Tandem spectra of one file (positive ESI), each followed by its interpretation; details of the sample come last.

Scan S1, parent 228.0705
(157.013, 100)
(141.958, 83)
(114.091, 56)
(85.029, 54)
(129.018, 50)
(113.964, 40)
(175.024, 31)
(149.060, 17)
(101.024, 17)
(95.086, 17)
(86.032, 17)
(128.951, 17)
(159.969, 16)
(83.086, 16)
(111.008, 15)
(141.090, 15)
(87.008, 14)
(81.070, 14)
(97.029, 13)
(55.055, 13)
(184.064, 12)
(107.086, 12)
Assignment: Likely formula C6H10O8 ([M+NH4]+, ion C6H14NO8+). Eluted at 110 s.

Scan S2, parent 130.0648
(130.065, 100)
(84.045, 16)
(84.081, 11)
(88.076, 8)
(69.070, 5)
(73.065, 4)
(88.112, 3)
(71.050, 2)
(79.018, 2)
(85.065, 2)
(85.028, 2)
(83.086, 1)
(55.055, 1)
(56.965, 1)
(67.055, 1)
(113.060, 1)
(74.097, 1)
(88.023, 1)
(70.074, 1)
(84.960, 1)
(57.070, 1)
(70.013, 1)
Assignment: By mass alone: 73.065 C4H9O+, 71.050 C4H7O+, 69.070 C5H9+, 67.055 C5H7+, 55.055 C4H7+. Eluted at 115 s.

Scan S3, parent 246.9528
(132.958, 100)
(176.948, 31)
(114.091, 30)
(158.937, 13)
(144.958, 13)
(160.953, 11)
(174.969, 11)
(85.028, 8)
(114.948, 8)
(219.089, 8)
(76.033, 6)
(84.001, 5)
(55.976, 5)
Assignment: Likely inorganic or metal-containing ion. Eluted at 116 s.

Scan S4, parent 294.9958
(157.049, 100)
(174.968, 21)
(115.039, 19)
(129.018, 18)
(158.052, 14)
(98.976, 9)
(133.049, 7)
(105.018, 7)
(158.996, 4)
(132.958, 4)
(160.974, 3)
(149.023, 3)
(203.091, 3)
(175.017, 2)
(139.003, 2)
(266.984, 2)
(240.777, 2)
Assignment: By mass alone: 115.039 C5H7O3+, 105.018 C3H5O4+. Eluted at 117 s.

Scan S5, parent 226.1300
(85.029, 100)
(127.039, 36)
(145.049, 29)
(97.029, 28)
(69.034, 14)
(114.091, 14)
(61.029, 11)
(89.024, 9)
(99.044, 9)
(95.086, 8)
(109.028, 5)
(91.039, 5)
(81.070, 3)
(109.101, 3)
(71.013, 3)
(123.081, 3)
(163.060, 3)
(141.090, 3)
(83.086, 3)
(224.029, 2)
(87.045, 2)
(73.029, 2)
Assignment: By mass alone: 95.086 C7H11+, 61.029 C2H5O2+. Eluted at 119 s.

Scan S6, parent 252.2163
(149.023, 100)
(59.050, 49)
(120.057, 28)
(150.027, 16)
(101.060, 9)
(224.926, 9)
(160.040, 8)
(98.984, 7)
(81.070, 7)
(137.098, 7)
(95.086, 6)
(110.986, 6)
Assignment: Not annotated. Eluted at 121 s.

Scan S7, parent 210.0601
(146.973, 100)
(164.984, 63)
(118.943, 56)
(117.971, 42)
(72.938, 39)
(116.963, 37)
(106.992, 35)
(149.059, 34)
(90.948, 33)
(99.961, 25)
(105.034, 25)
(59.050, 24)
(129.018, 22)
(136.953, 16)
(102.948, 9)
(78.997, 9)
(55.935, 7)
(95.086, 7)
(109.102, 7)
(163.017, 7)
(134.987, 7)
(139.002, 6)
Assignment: Composition C6H12NO7+; not identified further. Much of the strong signal is not assigned to this ion. Eluted at 122 s.

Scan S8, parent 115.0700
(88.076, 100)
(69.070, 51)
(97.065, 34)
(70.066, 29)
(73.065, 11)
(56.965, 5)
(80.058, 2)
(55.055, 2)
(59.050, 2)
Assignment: Unknown. Eluted at 157 s.

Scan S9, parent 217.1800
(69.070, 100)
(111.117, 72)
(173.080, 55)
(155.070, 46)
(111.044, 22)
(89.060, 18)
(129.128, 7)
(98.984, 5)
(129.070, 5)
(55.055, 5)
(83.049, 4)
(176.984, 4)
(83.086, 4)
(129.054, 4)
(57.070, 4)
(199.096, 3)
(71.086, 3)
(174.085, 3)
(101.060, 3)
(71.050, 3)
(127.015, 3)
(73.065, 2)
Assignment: Likely formula C12H24O3 ([M+H]+, ion C12H25O3+). Eluted at 158 s.
Possible structures for C12H24O3 [M+H]+ (probability): CC(C)C(=O)OCC(C)(C)C(O)C(C)C 0.27; (1-hydroxy-2,2,4-trimethylpentan-3-yl) 2-methylpropanoate, CC(C)C(=O)OC(C(C)C)C(C)(C)CO 0.05; 3-hydroxy-2,4,4-trimethylpentyl 2-methylpropanoate, CC(C)C(=O)OCC(C)C(O)C(C)(C)C 0.03; not listed 0.65

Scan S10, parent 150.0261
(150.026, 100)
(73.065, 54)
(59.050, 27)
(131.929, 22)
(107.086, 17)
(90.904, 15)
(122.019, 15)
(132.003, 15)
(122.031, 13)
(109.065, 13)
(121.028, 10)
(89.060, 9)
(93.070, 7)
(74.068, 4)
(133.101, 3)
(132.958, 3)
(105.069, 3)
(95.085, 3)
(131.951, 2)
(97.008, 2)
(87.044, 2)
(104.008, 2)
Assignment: Losses from the precursor: CO to 122.031. Composition C8H5O3+; not identified further. What was isolated is the M+1 isotope of that ion. Eluted at 171 s.

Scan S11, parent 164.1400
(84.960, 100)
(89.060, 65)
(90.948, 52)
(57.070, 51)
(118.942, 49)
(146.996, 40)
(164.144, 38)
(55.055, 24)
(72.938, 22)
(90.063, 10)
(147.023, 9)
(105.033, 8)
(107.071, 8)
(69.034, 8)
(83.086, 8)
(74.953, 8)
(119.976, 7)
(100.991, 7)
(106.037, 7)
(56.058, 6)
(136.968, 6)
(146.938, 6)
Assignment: Ion formula probably C11H18N+. Much of the strong signal is not assigned to this ion. Eluted at 207 s.

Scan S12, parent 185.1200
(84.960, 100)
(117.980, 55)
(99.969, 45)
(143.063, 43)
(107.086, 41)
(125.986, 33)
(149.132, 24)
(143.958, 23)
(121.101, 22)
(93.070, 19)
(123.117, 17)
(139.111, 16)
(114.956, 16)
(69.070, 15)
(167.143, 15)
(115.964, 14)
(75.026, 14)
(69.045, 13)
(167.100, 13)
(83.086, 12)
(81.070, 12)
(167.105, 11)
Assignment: No annotation. Eluted at 239 s.

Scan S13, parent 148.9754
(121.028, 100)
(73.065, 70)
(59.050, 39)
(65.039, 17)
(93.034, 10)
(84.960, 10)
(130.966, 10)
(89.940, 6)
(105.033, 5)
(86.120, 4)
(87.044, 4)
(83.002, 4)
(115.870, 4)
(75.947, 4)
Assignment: Unassigned. Eluted at 259 s.

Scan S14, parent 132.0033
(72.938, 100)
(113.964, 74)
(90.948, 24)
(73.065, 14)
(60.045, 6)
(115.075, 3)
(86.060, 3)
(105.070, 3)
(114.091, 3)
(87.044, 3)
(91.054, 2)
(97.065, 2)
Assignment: Unassigned. Eluted at 293 s.

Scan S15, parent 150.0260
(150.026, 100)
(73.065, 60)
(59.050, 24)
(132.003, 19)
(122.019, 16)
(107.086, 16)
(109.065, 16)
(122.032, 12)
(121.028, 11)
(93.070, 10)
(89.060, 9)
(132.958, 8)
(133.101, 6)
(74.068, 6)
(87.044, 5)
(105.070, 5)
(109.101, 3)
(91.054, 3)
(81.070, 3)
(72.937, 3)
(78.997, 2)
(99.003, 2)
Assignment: Losses from the precursor: CO to 122.032. Composition C8H5O3+; not identified further. What was isolated is the M+1 isotope of that ion. Eluted at 307 s.

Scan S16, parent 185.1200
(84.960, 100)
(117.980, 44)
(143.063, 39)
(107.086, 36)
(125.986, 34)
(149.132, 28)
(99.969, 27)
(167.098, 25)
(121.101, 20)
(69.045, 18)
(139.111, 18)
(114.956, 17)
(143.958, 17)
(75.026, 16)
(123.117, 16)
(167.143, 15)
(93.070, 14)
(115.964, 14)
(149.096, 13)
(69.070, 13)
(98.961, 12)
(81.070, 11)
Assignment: No annotation. Eluted at 400 s.

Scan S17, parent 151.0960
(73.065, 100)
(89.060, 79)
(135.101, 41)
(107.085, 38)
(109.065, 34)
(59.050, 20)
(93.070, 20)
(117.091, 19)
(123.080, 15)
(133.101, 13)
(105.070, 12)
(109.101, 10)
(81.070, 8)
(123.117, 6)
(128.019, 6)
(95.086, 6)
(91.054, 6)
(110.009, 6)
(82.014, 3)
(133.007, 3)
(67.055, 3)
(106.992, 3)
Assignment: Likely formula C6H14O4 ([M+H]+, ion C6H15O4+). Eluted at 422 s.

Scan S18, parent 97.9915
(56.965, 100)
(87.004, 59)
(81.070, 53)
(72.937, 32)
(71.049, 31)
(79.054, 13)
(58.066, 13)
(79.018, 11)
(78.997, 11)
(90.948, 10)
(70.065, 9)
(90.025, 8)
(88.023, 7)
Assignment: Not annotated. Eluted at 445 s.

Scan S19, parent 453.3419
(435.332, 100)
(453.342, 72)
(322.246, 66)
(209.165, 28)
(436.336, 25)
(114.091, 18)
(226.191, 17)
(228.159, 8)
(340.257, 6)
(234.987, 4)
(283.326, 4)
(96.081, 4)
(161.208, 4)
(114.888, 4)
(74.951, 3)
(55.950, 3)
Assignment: Losses from the precursor: H2O to 435.332. [M+H]+ of C24H44N4O4; best candidate, uncertain: O=C1CCCCCNC(=O)CCCCCNC(=O)CCCCCNC(=O)CCCCCN1. Eluted at 448 s.
Possible structures for C24H44N4O4 [M+H]+ (probability): O=C1CCCCCNC(=O)CCCCCNC(=O)CCCCCNC(=O)CCCCCN1 0.64; not listed 0.36

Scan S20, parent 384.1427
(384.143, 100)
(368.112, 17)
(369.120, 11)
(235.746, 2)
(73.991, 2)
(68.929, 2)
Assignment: Ion formula probably C21H22NO6+. Eluted at 460 s.
Possible structures for C21H21NO6 [M+H]+ (probability): COc1c(O)cc(O)c2c(=O)cc(-c3ccc(N4CCC(O)CC4)cc3)oc12 0.12; not listed 0.88

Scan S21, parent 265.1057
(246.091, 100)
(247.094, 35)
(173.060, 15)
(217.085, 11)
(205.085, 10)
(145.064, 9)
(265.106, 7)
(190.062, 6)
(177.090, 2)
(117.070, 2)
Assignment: Losses from the precursor: C2H4O2 to 205.085. Ion formula probably C14H17O5+. This spectrum alone may not be enough to confirm it. Eluted at 464 s.

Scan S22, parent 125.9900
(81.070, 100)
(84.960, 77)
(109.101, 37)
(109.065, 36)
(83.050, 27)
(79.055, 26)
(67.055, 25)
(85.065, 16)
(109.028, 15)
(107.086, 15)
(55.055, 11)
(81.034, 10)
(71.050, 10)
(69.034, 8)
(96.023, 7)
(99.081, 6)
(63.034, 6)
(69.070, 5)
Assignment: No annotation. Eluted at 472 s.

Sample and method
The study covers: Bacteria, Fungi
Acquired on: Q Exactive Plus
Setting: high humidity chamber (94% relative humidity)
Material: building material coupon swab
Project: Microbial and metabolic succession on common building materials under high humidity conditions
Tags: metabolomics, built environment
MassIVE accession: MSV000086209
